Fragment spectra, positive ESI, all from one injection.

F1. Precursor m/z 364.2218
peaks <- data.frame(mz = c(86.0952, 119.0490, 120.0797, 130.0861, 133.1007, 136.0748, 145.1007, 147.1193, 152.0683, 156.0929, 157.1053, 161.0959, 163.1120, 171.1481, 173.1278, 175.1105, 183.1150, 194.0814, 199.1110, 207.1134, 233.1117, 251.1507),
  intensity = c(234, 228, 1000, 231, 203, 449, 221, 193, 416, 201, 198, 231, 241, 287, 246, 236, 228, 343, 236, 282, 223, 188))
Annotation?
By mass alone: 163.1120 C11H15O+, 145.1007 C11H13+, 133.1007 C10H13+, 130.0861 C6H12NO2+, 120.0797 C8H10N+, 86.0952 C5H12N+. Commonly read as 120.0797 (phenylalanine immonium), 86.0952 (leucine or isoleucine immonium), though other structures fit. It comes off at 2.0 min.

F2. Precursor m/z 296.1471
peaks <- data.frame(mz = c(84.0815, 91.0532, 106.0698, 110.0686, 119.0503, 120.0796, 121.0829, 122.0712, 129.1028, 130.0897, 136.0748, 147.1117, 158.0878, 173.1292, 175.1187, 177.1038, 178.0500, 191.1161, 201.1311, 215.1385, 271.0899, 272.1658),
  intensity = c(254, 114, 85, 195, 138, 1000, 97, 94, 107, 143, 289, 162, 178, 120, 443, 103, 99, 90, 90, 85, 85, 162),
  label = c(NA, "C7H7+", NA, NA, NA, "C8H10N+", NA, NA, NA, NA, "C8H10NO+", NA, NA, NA, NA, NA, "C9H8NO3+", NA, NA, NA, NA, NA))
Annotation?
Ion formula probably C15H22NO5+. A better scan would help confirm this. It comes off at 1.7 min.

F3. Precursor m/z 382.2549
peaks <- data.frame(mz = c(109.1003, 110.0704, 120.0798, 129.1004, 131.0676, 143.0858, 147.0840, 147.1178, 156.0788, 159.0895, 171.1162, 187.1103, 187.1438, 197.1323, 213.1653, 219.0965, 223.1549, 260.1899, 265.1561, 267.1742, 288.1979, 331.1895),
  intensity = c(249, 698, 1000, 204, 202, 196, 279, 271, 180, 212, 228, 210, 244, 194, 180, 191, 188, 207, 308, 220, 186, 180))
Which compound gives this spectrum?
By mass alone: 171.1162 C13H15+, 143.0858 C11H11+, 120.0798 C8H10N+, 110.0704 C5H8N3+, 109.1003 C8H13+. Commonly read as 120.0798 (phenylalanine immonium), 110.0704 (histidine immonium), though other structures fit. It comes off at 2.0 min.

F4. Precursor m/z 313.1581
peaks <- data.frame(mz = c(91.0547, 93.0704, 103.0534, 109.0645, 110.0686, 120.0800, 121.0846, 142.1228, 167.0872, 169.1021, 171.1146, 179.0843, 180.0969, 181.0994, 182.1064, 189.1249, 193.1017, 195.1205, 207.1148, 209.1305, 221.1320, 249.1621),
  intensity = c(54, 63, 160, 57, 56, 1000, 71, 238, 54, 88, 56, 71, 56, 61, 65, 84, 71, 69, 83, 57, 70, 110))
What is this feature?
By mass alone: 142.1228 C8H16NO+, 120.0800 C8H10N+, 109.0645 C7H9O+, 103.0534 C8H7+, 93.0704 C7H9+, 91.0547 C7H7+. Commonly read as 120.0800 (phenylalanine immonium), though other structures fit. It comes off at 2.0 min.

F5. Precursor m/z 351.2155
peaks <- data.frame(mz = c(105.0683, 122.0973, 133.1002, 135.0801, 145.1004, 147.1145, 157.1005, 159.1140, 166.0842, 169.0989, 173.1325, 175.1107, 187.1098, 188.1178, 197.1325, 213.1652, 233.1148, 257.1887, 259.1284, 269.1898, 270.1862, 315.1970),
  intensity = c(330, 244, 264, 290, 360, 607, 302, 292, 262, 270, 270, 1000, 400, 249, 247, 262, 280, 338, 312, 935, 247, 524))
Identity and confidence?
C20H31O5+; most likely C20H30O5 as [M+H]+. No structure assigned. It comes off at 2.2 min.

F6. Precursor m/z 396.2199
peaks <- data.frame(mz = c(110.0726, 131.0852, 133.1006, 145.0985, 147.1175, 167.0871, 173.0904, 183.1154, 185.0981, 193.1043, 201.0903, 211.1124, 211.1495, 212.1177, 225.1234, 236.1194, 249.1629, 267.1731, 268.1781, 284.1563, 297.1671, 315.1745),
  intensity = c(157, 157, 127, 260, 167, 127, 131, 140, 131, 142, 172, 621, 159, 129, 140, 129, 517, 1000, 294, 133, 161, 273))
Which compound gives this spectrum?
By mass alone: 133.1006 C10H13+, 131.0852 C10H11+. It comes off at 2.7 min.

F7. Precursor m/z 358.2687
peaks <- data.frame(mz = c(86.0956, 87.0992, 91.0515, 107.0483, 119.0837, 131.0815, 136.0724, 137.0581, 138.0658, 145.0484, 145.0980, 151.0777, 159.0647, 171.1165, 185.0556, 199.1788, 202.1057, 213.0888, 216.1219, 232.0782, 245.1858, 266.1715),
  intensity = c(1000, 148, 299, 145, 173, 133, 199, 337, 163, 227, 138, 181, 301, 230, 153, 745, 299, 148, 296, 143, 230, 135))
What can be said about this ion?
By mass alone: 86.0956 C5H12N+. Commonly read as 86.0956 (leucine or isoleucine immonium), though other structures fit. Ranked ion formulas (unconfirmed): C18H36N3O4+ 0.17. It comes off at 2.0 min.

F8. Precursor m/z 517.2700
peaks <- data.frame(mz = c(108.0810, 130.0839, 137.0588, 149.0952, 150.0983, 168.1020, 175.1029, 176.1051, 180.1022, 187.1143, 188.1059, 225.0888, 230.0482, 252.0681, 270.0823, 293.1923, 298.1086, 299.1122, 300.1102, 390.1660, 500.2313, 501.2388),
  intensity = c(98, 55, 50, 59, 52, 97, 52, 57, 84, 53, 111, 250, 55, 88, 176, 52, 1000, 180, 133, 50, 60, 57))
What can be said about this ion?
By mass alone: 168.1020 C9H14NO2+, 108.0810 C7H10N+. It comes off at 2.7 min.

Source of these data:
Sample origin: Mus musculus
Mass spectrometer: impact
Study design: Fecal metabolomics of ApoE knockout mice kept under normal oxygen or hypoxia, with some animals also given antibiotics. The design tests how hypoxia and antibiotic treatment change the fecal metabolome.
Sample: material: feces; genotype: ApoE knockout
Data set: ApoE-Knockout Mice Hypoxia Antibiotics
